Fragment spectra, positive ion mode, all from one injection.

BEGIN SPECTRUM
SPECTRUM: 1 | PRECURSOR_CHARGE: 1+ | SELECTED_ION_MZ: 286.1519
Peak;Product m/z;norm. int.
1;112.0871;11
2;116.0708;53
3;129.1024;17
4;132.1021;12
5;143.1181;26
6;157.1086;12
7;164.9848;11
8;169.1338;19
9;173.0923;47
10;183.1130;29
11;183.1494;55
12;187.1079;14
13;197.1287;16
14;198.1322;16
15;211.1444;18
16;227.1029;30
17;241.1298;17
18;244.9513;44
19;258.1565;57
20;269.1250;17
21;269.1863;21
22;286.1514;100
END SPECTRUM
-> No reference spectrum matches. Tentative formulas, best first: C11H20N5O4+ (score 0.76, explains 81%). If right, neutral C11H19N5O4, [M+H]+. Assuming C11H20N5O4+: fragment formulas: 269.1250 C11H17N4O4+, 258.1565 C10H20N5O3+, 241.1298 C10H17N4O3+, 227.1029 C10H15N2O4+, 197.1287 C10H17N2O2+, 187.1079 C8H15N2O3+, 183.1494 C10H19N2O+, 183.1130 C9H15N2O2+, 173.0923 C7H13N2O3+, 169.1338 C9H17N2O+, 157.1086 C6H13N4O+, 143.1181 C7H15N2O+, 132.1021 C6H14NO2+, 116.0708 C5H10NO2+, 112.0871 C5H10N3+. Mass differences fit NH3 to 269.1250, CO to 258.1565, CH3NO to 241.1298, C5H7NO3 to 157.1086. Retention time: 40 s.

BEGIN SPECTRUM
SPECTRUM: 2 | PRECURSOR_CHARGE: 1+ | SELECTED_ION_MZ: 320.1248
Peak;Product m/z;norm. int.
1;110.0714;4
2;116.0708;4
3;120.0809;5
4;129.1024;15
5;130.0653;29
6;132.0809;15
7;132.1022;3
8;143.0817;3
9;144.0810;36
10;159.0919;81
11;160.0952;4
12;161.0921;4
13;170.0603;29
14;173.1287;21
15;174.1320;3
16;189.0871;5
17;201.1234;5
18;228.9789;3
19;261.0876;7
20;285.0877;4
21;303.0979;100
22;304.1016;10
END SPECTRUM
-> [M+H]+ of C15H17N3O5; a weak lead is Tryptophyl-Aspartate, NC(Cc1c[nH]c2ccccc12)C(=O)NC(CC(=O)O)C(=O)O or something close to it. Likely class: Carboxylic acids and derivatives. Retention time: 49 s.
Peaks:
  303.0979 = C15H15N2O5+ (loss of NH3)
  285.0877 = C15H13N2O4+ (loss of H2O + NH3)
  261.0876 = C13H13N2O4+ (loss of C2H5NO)
  189.0871 = C7H13N2O4+
  170.0603 = C11H8NO+
  161.0921 = C6H13N2O3+
  159.0919 = C10H11N2+
  144.0810 = C10H10N+
  132.0809 = C9H10N+
  130.0653 = C9H8N+
  116.0708 = C5H10NO2+
Possible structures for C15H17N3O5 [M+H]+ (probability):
  Tryptophyl-Aspartate, NC(Cc1c[nH]c2ccccc12)C(=O)NC(CC(=O)O)C(=O)O 68%
  not listed 32%

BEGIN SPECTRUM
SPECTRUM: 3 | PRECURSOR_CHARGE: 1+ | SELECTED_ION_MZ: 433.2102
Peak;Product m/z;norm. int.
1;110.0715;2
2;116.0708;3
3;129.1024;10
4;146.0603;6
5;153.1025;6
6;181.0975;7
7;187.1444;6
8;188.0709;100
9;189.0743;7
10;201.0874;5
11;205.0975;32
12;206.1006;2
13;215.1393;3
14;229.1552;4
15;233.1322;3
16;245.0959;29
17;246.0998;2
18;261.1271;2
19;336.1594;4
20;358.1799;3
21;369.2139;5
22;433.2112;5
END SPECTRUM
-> C18H33N4O6S+; most likely C18H32N4O6S as [M+H]+. No structure assigned. This scan alone may not settle the call. Retention time: 59 s.
Peaks:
  433.2112 = precursor
  369.2139 = C17H29N4O5+ (loss of CH4OS)
  245.0959 = C10H17N2O3S+
  229.1552 = C11H21N2O3+
  205.0975 = C11H13N2O2+
  201.0874 = C8H13N2O4+
  188.0709 = C11H10NO2+
  187.1444 = C9H19N2O2+
  181.0975 = C9H13N2O2+
  153.1025 = C8H13N2O+
  146.0603 = C9H8NO+

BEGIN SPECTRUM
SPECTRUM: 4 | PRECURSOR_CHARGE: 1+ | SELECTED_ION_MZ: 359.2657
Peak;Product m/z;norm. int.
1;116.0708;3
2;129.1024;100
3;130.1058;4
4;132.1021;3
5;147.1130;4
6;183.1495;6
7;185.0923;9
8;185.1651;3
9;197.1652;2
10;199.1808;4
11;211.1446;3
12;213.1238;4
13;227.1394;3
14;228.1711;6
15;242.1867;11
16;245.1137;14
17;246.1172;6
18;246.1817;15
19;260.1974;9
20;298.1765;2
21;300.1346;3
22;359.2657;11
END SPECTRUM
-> [M+H]+ of C17H34N4O4; a weak lead is Ile-Lys-Val, CCC(C)C(N)C(=O)NC(CCCCN)C(=O)NC(C(=O)O)C(C)C or something close to it. Retention time: 65 s.
Peaks:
  359.2657 = precursor
  260.1974 = C12H26N3O3+ (loss of C5H9NO)
  246.1817 = C11H24N3O3+
  242.1867 = C12H24N3O2+
  228.1711 = C11H22N3O2+
  185.0923 = C8H13N2O3+
  183.1495 = C10H19N2O+
  147.1130 = C6H15N2O2+

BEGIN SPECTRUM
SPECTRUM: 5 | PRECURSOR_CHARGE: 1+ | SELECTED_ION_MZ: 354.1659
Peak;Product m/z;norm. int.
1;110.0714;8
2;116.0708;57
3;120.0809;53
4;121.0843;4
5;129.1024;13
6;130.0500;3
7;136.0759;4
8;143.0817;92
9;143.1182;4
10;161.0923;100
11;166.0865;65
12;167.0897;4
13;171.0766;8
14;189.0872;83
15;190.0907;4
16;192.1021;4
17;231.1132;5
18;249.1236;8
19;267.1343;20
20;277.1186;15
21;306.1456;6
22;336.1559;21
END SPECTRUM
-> [M+H]+ of C16H23N3O6; a weak lead is Ser-Thr-Phe, CC(O)C(NC(=O)C(N)CO)C(=O)NC(Cc1ccccc1)C(=O)O or something close to it. Retention time: 78 s.
Peaks:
  336.1559 = C16H22N3O5+ (loss of H2O)
  306.1456 = C15H20N3O4+ (loss of CH4O2)
  277.1186 = C14H17N2O4+ (loss of C2H7NO2)
  267.1343 = C13H19N2O4+ (loss of C3H5NO2)
  249.1236 = C13H17N2O3+
  231.1132 = C13H15N2O2+
  192.1021 = C11H14NO2+
  189.0872 = C7H13N2O4+
  171.0766 = C7H11N2O3+
  166.0865 = C9H12NO2+
  161.0923 = C6H13N2O3+
  143.1182 = C7H15N2O+
  143.0817 = C6H11N2O2+
  116.0708 = C5H10NO2+
  110.0714 = C5H8N3+
Possible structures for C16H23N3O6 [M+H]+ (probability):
  Ser-Thr-Phe, CC(O)C(NC(=O)C(N)CO)C(=O)NC(Cc1ccccc1)C(=O)O 37%
  not listed 63%

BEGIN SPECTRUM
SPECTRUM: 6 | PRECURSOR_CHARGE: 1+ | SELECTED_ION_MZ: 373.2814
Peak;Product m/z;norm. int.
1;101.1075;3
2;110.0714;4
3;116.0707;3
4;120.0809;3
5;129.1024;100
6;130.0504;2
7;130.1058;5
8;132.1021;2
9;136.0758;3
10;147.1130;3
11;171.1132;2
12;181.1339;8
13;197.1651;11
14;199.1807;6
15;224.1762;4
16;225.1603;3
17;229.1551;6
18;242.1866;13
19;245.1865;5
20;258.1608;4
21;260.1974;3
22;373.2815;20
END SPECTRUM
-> [M+H]+ of C18H36N4O4; a weak lead is Leu-Lys-Leu, CC(C)CC(N)C(=O)NC(CCCCN)C(=O)NC(CC(C)C)C(=O)O or something close to it. Retention time: 88 s.
Peaks:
  373.2815 = precursor
  245.1865 = C12H25N2O3+
  242.1866 = C12H24N3O2+
  229.1551 = C11H21N2O3+
  199.1807 = C11H23N2O+
  197.1651 = C11H21N2O+
  181.1339 = C10H17N2O+

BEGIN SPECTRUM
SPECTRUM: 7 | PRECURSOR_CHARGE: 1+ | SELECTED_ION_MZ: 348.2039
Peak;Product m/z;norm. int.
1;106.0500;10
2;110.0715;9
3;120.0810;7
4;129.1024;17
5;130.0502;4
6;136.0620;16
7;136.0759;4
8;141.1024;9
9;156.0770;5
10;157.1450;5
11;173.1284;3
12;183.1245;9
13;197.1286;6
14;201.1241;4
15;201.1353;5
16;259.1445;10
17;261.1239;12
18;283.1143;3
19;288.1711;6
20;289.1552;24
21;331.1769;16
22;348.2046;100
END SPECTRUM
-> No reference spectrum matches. Tentative formulas, best first: C17H26N5O3+ (score 0.77, explains 100%). If right, neutral C17H25N5O3, [M+H]+. Assuming C17H26N5O3+: fragment formulas: 331.1769 C17H23N4O3+, 289.1552 C16H21N2O3+, 288.1711 C16H22N3O2+, 261.1239 C14H17N2O3+, 259.1445 C15H19N2O2+, 201.1353 C8H17N4O2+, 201.1241 C9H17N2O3+, 197.1286 C10H17N2O2+, 183.1245 C8H15N4O+, 173.1284 C8H17N2O2+, 157.1450 C7H17N4+, 156.0770 C6H10N3O2+, 141.1024 C7H13N2O+, 136.0759 C8H10NO+, 136.0620 C5H6N5+, 130.0502 C5H8NO3+, 110.0715 C5H8N3+, 106.0500 C3H8NO3+. Mass differences fit NH3 to 331.1769. Retention time: 90 s.

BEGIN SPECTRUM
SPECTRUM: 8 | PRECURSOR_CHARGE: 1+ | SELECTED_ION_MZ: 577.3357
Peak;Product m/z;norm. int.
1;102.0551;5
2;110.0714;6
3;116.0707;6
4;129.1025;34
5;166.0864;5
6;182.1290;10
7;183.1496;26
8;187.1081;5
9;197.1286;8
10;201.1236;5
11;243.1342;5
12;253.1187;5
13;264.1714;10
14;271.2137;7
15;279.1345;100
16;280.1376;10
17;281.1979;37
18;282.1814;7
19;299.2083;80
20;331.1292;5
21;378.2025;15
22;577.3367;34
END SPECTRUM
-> Best ion formula, uncertain: C28H45N6O7+. Retention time: 91 s.
Peaks:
  577.3367 = precursor
  378.2025 = C19H28N3O5+
  331.1292 = C17H19N2O5+
  299.2083 = C14H27N4O3+
  282.1814 = C14H24N3O3+
  281.1979 = C14H25N4O2+
  279.1345 = C14H19N2O4+
  271.2137 = C13H27N4O2+
  264.1714 = C14H22N3O2+
  253.1187 = C12H17N2O4+
  243.1342 = C11H19N2O4+
  201.1236 = C9H17N2O3+
  197.1286 = C10H17N2O2+
  187.1081 = C8H15N2O3+
  183.1496 = C10H19N2O+
  182.1290 = C9H16N3O+
  166.0864 = C9H12NO2+
  116.0707 = C5H10NO2+
  110.0714 = C5H8N3+
  102.0551 = C4H8NO2+

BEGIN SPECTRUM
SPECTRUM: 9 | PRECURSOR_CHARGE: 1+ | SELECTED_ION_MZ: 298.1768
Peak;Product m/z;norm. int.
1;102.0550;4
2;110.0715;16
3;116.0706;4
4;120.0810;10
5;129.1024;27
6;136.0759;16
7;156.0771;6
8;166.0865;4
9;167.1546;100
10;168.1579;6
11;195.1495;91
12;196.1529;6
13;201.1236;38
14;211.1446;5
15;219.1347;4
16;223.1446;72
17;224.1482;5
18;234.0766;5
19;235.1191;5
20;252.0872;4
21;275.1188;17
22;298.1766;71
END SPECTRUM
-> Best ion formula, uncertain: C14H24N3O4+. Retention time: 92 s.
Peaks:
  298.1766 = precursor
  223.1446 = C12H19N2O2+ (loss of C2H5NO2)
  211.1446 = C11H19N2O2+ (loss of C3H5NO2)
  201.1236 = C9H17N2O3+ (loss of C5H7NO)
  195.1495 = C11H19N2O+
  167.1546 = C10H19N2+
  166.0865 = C9H12NO2+
  156.0771 = C6H10N3O2+
  136.0759 = C8H10NO+
  116.0706 = C5H10NO2+
  110.0715 = C5H8N3+
  102.0550 = C4H8NO2+

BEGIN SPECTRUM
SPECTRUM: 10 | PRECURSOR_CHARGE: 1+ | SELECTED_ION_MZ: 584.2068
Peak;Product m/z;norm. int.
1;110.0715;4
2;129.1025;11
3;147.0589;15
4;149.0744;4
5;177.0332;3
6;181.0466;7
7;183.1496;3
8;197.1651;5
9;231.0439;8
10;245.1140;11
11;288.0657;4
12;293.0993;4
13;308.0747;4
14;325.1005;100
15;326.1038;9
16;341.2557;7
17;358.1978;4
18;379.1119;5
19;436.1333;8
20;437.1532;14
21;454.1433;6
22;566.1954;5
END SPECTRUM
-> Best ion formula, uncertain: C21H38N5O10S2+. Retention time: 92 s.
Peaks:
  566.1954 = C21H36N5O9S2+ (loss of H2O)
  454.1433 = C15H28N5O7S2+
  436.1333 = C15H26N5O6S2+
  379.1119 = C13H23N4O5S2+
  341.2557 = C17H33N4O3+
  197.1651 = C11H21N2O+
  149.0744 = C5H13N2OS+
  147.0589 = C5H11N2OS+
  110.0715 = C5H8N3+

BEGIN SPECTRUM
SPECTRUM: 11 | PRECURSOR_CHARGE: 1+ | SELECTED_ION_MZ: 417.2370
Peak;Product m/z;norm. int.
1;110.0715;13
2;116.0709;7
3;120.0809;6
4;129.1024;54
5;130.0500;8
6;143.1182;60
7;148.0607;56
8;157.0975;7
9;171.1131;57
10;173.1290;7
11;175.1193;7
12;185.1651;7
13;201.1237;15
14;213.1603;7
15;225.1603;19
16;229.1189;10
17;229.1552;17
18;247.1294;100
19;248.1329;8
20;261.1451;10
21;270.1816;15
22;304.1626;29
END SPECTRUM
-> Best ion formula, uncertain: C23H33N2O5+. May be an in-source fragment. Retention time: 93 s.
Peaks:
  261.1451 = C11H21N2O5+
  247.1294 = C10H19N2O5+
  229.1552 = C11H21N2O3+
  229.1189 = C10H17N2O4+
  225.1603 = C12H21N2O2+
  213.1603 = C11H21N2O2+
  201.1237 = C9H17N2O3+
  185.1651 = C10H21N2O+
  173.1290 = C8H17N2O2+
  171.1131 = C8H15N2O2+
  157.0975 = C7H13N2O2+
  148.0607 = C5H10NO4+
  143.1182 = C7H15N2O+
  130.0500 = C5H8NO3+
  116.0709 = C5H10NO2+

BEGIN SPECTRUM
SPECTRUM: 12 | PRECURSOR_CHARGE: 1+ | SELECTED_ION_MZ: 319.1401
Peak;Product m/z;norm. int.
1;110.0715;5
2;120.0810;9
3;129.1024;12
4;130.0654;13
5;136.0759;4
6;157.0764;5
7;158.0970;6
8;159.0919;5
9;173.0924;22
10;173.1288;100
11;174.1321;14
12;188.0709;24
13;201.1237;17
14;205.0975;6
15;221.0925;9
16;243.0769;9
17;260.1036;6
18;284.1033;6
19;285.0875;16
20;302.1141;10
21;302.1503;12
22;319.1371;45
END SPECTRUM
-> C15H19N4O4+; most likely C15H18N4O4 as [M+H]+. No structure assigned. Retention time: 101 s.

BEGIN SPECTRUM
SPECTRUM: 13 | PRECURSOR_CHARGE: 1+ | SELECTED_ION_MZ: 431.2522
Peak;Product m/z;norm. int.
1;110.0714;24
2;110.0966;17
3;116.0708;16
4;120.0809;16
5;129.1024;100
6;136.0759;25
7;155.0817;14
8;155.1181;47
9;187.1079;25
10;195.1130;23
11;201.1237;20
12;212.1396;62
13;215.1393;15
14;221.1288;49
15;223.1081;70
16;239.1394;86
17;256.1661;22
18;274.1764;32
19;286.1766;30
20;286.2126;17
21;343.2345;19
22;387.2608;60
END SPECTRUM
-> Best ion formula, uncertain: C19H35N4O7+. This scan alone may not settle the call. Retention time: 107 s.
Peaks:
  387.2608 = C18H35N4O5+ (loss of CO2)
  343.2345 = C16H31N4O4+ (loss of C3H4O3)
  286.2126 = C14H28N3O3+
  286.1766 = C13H24N3O4+
  274.1764 = C12H24N3O4+
  256.1661 = C12H22N3O3+
  239.1394 = C12H19N2O3+
  223.1081 = C11H15N2O3+
  221.1288 = C12H17N2O2+
  215.1393 = C10H19N2O3+
  212.1396 = C10H18N3O2+
  201.1237 = C9H17N2O3+
  195.1130 = C10H15N2O2+
  187.1079 = C8H15N2O3+
  155.1181 = C8H15N2O+
  155.0817 = C7H11N2O2+
  136.0759 = C8H10NO+
  116.0708 = C5H10NO2+
  110.0966 = C7H12N+
  110.0714 = C5H8N3+

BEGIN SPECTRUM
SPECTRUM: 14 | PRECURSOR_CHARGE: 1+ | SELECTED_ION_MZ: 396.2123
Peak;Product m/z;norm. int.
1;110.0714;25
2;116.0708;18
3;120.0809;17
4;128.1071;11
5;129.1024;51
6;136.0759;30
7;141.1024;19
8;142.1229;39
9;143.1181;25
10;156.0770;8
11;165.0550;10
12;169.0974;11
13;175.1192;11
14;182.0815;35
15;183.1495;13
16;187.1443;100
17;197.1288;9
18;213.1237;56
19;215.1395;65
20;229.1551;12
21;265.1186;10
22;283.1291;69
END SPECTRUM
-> [M+H]+ of C19H29N3O6; a weak lead is Ile-Thr-Tyr, CCC(C)C(N)C(=O)NC(C(=O)NC(Cc1ccc(O)cc1)C(=O)O)C(C)O or something close to it. Retention time: 116 s.
Peaks:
  283.1291 = C13H19N2O5+
  265.1186 = C13H17N2O4+
  229.1551 = C11H21N2O3+
  215.1395 = C10H19N2O3+
  213.1237 = C10H17N2O3+
  197.1288 = C10H17N2O2+
  187.1443 = C9H19N2O2+
  183.1495 = C10H19N2O+
  182.0815 = C9H12NO3+
  169.0974 = C8H13N2O2+
  165.0550 = C9H9O3+
  156.0770 = C6H10N3O2+
  143.1181 = C7H15N2O+
  142.1229 = C8H16NO+
  141.1024 = C7H13N2O+
  136.0759 = C8H10NO+
  128.1071 = C7H14NO+
  116.0708 = C5H10NO2+
  110.0714 = C5H8N3+

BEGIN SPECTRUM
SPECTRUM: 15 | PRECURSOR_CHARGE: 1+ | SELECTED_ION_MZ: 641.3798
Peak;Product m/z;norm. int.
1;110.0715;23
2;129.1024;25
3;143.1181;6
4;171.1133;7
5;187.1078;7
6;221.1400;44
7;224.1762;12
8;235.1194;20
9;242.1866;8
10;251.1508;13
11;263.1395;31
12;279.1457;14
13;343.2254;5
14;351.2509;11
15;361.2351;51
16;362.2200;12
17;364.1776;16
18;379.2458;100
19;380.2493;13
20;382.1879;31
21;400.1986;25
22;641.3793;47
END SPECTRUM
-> C32H49N8O6+; most likely C32H48N8O6 as [M+H]+. No structure assigned. Retention time: 116 s.
Peaks:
  641.3793 = precursor
  400.1986 = C20H26N5O4+
  382.1879 = C20H24N5O3+
  379.2458 = C18H31N6O3+
  364.1776 = C20H22N5O2+
  362.2200 = C18H28N5O3+
  343.2254 = C18H27N6O+
  279.1457 = C13H19N4O3+
  263.1395 = C14H19N2O3+
  251.1508 = C12H19N4O2+
  242.1866 = C12H24N3O2+
  235.1194 = C11H15N4O2+
  224.1762 = C12H22N3O+
  187.1078 = C8H15N2O3+
  171.1133 = C8H15N2O2+
  143.1181 = C7H15N2O+
  110.0715 = C5H8N3+
Possible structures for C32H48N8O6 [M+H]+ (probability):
  CCC(C)C(NC(=O)C(N)CCCCN)C(=O)NC(Cc1cnc[nH]1)C(=O)N1CCCC1C(=O)NC(Cc1ccccc1)C(=O)O 21%
  not listed 79%

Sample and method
Organism: Pseudomonas sp. GV034
Instrument: Q Exactive
Run details: extract: methanol-water (1:1); strain: Pseudomonas sp. GV034; material: culture supernatant; method: C18 reverse phase, positive mode, Q Exactive; medium: R2A
Title: Populus trees 153 microbial isolates
Keywords: Populus tree, Plant-microbiome
